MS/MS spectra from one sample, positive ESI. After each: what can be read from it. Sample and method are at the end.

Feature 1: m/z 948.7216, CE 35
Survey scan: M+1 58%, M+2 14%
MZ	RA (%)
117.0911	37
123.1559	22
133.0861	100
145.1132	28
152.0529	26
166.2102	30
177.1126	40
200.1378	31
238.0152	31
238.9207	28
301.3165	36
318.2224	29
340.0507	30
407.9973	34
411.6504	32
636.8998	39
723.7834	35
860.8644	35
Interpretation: Fragments with one fitting formula: 117.0911 C6H13O2+. It comes off at 6.3 min.

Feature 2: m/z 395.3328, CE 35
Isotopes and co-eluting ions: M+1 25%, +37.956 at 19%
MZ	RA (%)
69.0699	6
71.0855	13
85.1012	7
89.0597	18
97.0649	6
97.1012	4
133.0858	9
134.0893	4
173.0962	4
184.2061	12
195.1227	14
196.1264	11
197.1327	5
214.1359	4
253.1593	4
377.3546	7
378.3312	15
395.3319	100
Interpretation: Fragments with one fitting formula: 97.1012 C7H13+, 97.0649 C6H9O+, 89.0597 C4H9O2+, 85.1012 C6H13+, 71.0855 C5H11+, 69.0699 C5H9+. Often a marker: 89.0597 (polyethylene glycol unit); isomers are possible. It comes off at 6.1 min.

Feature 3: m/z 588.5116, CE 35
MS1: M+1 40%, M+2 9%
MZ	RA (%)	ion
95.0855	1	C7H11+
570.5005	2	C36H64N3O2+ (loss of H2O)
588.5110	100	C36H66N3O3+ precursor
Interpretation: The ion is C36H66N3O3+. This scan alone may not settle the call. It comes off at 6.2 min.
Candidates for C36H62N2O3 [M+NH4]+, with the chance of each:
0.27 C=C(C)C1CCC2(C(=O)NCCCCCCN)CCC3(C)C(CCC4C5(C)CCC(O)C(C)(CO)C5CCC43C)C12
0.73 something else

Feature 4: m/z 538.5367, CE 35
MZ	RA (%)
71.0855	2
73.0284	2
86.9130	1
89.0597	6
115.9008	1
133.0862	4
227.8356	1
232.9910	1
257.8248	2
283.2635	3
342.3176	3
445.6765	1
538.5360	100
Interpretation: Fragments with one fitting formula: 89.0597 C4H9O2+, 73.0284 C3H5O2+, 71.0855 C5H11+. Often a marker: 89.0597 (polyethylene glycol unit); isomers are possible. The spectrum may be mixed. It comes off at 6.2 min.

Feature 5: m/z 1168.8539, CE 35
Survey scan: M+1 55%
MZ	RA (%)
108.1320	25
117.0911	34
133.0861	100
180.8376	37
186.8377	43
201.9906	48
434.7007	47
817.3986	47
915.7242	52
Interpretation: Fragments with one fitting formula: 117.0911 C6H13O2+. It comes off at 6.1 min.

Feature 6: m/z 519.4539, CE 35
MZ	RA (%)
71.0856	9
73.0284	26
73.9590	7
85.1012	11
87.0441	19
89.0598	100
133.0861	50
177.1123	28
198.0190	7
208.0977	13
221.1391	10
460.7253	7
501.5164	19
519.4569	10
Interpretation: Fragments with one fitting formula: 89.0598 C4H9O2+, 87.0441 C4H7O2+, 85.1012 C6H13+, 73.0284 C3H5O2+, 71.0856 C5H11+. Often a marker: 89.0598 (polyethylene glycol unit); isomers are possible. The spectrum may be mixed. It comes off at 6.2 min.

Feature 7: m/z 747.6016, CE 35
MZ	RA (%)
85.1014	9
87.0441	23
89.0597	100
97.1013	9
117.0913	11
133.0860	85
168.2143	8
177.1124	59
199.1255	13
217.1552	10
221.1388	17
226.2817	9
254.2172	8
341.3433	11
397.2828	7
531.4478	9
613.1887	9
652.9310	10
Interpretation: Fragments with one fitting formula: 117.0913 C6H13O2+, 97.1013 C7H13+, 89.0597 C4H9O2+, 87.0441 C4H7O2+, 85.1014 C6H13+. Often a marker: 89.0597 (polyethylene glycol unit); isomers are possible. The spectrum may be mixed. It comes off at 6.1 min.

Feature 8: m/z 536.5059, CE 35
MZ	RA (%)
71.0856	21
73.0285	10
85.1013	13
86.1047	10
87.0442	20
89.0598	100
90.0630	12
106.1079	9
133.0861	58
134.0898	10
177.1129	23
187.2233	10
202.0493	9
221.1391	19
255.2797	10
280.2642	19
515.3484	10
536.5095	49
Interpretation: Fragments with one fitting formula: 89.0598 C4H9O2+, 87.0442 C4H7O2+, 85.1013 C6H13+, 73.0285 C3H5O2+, 71.0856 C5H11+. Often a marker: 89.0598 (polyethylene glycol unit); isomers are possible. The spectrum may be mixed. It comes off at 6.1 min.

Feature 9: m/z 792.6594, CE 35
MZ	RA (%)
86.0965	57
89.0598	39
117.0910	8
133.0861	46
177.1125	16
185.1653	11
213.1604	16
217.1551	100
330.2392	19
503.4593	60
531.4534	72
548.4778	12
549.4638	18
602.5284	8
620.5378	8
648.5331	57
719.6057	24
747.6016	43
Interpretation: Mass differences fit C2H7N to 747.6016. Fragments with one fitting formula: 117.0910 C6H13O2+, 89.0598 C4H9O2+, 86.0965 C5H12N+. Often a marker: 89.0598 (polyethylene glycol unit), 86.0965 (leucine or isoleucine immonium); isomers are possible. The spectrum may be mixed. It comes off at 6.1 min.

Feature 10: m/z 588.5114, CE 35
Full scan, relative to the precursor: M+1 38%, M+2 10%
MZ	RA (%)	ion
173.4559	1
570.4999	2	C36H64N3O2+ (loss of H2O)
588.5110	100	C36H66N3O3+ precursor
Interpretation: The ion is C36H66N3O3+. This scan alone may not settle the call. It comes off at 6.3 min.
Candidates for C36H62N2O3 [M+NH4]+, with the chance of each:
0.27 C=C(C)C1CCC2(C(=O)NCCCCCCN)CCC3(C)C(CCC4C5(C)CCC(O)C(C)(CO)C5CCC43C)C12
0.73 something else

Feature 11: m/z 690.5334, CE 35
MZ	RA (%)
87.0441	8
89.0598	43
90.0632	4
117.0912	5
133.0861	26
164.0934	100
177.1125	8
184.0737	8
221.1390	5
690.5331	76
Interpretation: Fragments with one fitting formula: 164.0934 C7H10N5+, 89.0598 C4H9O2+, 87.0441 C4H7O2+. Often a marker: 89.0598 (polyethylene glycol unit); isomers are possible. The spectrum may be mixed. It comes off at 6.1 min.

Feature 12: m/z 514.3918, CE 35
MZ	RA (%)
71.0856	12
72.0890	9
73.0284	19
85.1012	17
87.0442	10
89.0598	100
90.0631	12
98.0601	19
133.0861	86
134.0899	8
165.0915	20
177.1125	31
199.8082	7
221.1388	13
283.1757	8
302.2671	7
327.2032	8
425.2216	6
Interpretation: Fragments with one fitting formula: 165.0915 C10H13O2+, 98.0601 C5H8NO+, 89.0598 C4H9O2+, 87.0442 C4H7O2+, 85.1012 C6H13+, 73.0284 C3H5O2+, 71.0856 C5H11+. Often a marker: 89.0598 (polyethylene glycol unit); isomers are possible. The spectrum may be mixed. It comes off at 6.2 min.

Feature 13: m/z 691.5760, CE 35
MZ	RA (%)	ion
89.0597	13
133.0865	15
150.0777	13
164.0932	15
184.0736	100	C5H15NO4P+
258.1840	7
411.7318	8
Interpretation: Ion C38H80N2O6P+, likely [M+H]+ of C38H79N2O6P; structure open. Likely class: Sphingolipids. This scan alone may not settle the call. The spectrum may be mixed. It comes off at 6.3 min.

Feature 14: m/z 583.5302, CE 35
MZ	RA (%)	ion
75.0460	8
81.0701	14	C6H9+
85.1014	10	C6H13+
87.0442	16	C4H7O2+
89.0597	100
93.0701	10	C7H9+
97.1014	22	C7H13+
109.1016	12	C8H13+
123.9164	11
133.0861	63
177.1121	23
221.1400	11
247.2428	11	C18H31+
265.2532	56	C18H33O+
283.2637	29	C18H35O2+
376.7341	9
426.1519	12
440.1822	9
Interpretation: Ion C36H71O5+, likely [M+H]+ of C36H70O5; structure open. The spectrum may be mixed. It comes off at 6.2 min.

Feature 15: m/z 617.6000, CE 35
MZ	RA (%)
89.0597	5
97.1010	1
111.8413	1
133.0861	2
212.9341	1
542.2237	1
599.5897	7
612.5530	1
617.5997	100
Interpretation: Mass differences fit H2O to 599.5897. Fragments with one fitting formula: 97.1010 C7H13+, 89.0597 C4H9O2+. Often a marker: 89.0597 (polyethylene glycol unit); isomers are possible. The spectrum may be mixed. It comes off at 6.2 min.

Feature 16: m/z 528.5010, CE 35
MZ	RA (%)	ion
71.0855	29	C5H11+
85.1011	10	C6H13+
87.0442	16	C4H7O2+
89.0597	100
90.0632	13
133.0860	68
134.0893	10
177.1122	23
221.1383	7
228.2322	7	C14H30NO+
264.2690	21	C18H34N+
282.2797	31	C18H36NO+
300.2896	19	C18H38NO2+
327.2021	9
457.6844	7
492.4796	7	C32H62NO2+ (loss of 2 H2O)
510.4892	77	C32H64NO3+ (loss of H2O)
511.4148	12
Interpretation: Ion C32H66NO4+, likely [M+H]+ of C32H65NO4; structure open. Likely class: Sphingolipids. The spectrum may be mixed. It comes off at 6.1 min.

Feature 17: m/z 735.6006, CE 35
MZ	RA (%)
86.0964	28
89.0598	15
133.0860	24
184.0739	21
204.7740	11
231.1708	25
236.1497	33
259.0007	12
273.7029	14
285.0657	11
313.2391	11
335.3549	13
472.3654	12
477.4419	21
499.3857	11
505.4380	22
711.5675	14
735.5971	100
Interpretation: Fragments with one fitting formula: 89.0598 C4H9O2+, 86.0964 C5H12N+. Often a marker: 89.0598 (polyethylene glycol unit); isomers are possible. The spectrum may be mixed. It comes off at 6.3 min.

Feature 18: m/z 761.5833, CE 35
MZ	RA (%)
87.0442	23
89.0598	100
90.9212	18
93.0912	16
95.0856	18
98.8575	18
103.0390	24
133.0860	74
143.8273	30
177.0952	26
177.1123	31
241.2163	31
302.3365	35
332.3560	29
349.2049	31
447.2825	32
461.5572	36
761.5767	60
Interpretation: Fragments with one fitting formula: 103.0390 C4H7O3+, 95.0856 C7H11+, 89.0598 C4H9O2+, 87.0442 C4H7O2+. Often a marker: 89.0598 (polyethylene glycol unit); isomers are possible. It comes off at 6.1 min.

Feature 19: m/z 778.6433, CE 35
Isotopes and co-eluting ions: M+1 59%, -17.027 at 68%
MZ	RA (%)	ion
86.0965	73	C5H12N+
89.0598	8
133.0862	8
185.1652	9	C10H21N2O+
199.1810	11	C11H23N2O+
227.1760	11	C12H23N2O2+
231.1708	100	C11H23N2O3+
344.2557	18	C17H34N3O4+
390.3751	7
503.4589	52	C32H59N2O2+
531.4532	65	C33H59N2O3+
548.4796	9	C33H62N3O3+
549.4637	17	C33H61N2O4+
644.5374	7	C39H70N3O4+ (loss of C5H14N2O2)
648.5327	25	C38H70N3O5+ (loss of C6H14N2O)
662.5481	35	C39H72N3O5+ (loss of C5H12N2O)
733.6214	19	C43H81N4O5+ (loss of CH3NO)
761.6162	31	C44H81N4O6+ (loss of NH3)
Interpretation: Tentative composition C44H84N5O6+. It comes off at 6.3 min.

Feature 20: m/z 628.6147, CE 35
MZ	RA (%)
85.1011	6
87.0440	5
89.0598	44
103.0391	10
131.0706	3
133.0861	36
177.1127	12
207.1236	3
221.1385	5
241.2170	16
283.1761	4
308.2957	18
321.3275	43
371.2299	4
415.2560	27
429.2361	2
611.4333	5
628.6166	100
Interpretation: Ion C41H78N3O+, likely [M]+ of C41H78N3O; structure open. The spectrum may be mixed. It comes off at 6.2 min.

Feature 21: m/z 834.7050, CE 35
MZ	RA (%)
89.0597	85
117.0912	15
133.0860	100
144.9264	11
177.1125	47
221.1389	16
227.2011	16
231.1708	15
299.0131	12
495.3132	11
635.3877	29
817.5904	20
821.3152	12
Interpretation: Fragments with one fitting formula: 117.0912 C6H13O2+, 89.0597 C4H9O2+. Often a marker: 89.0597 (polyethylene glycol unit); isomers are possible. The spectrum may be mixed. It comes off at 6.3 min.

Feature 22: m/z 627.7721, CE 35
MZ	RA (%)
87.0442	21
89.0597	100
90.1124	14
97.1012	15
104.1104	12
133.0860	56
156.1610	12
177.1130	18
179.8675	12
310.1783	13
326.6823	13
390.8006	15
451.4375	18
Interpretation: Fragments with one fitting formula: 97.1012 C7H13+, 89.0597 C4H9O2+, 87.0442 C4H7O2+. Often a marker: 89.0597 (polyethylene glycol unit); isomers are possible. The spectrum may be mixed. It comes off at 6.2 min.

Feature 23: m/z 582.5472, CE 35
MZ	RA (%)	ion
87.0444	26	C4H7O2+
89.0597	77
133.0862	100
173.2042	27
177.1125	37
218.7870	26
282.2794	32	C18H36NO+
283.2640	69	C18H35O2+
298.3541	25
440.9030	26
478.8457	31
550.0195	25
Interpretation: Tentative composition C36H72NO4+. The spectrum may be mixed. It comes off at 6.1 min.

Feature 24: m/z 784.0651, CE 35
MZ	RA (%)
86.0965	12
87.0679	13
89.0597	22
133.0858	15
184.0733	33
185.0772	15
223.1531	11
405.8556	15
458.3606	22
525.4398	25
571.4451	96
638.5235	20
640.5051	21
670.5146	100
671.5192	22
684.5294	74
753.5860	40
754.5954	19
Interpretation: Fragments with one fitting formula: 89.0597 C4H9O2+, 86.0965 C5H12N+. Often a marker: 89.0597 (polyethylene glycol unit); isomers are possible. The spectrum may be mixed. It comes off at 6.3 min.

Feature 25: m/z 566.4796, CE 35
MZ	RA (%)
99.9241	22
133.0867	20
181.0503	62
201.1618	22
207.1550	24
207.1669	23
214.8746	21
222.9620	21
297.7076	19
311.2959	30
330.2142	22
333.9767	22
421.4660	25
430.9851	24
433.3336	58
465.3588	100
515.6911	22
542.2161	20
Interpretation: Tentative composition C34H64NO5+. This scan alone may not settle the call. It comes off at 6.1 min.

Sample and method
Organism or sample type: Homo sapiens
MS platform: Obitrap ID-X Tribrid
Time: 219 days post-mortem
Decomposition stage: Skeletonised
Material: tibial bone
Method: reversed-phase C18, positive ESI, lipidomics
Clinical group: deceased body donor
Dataset: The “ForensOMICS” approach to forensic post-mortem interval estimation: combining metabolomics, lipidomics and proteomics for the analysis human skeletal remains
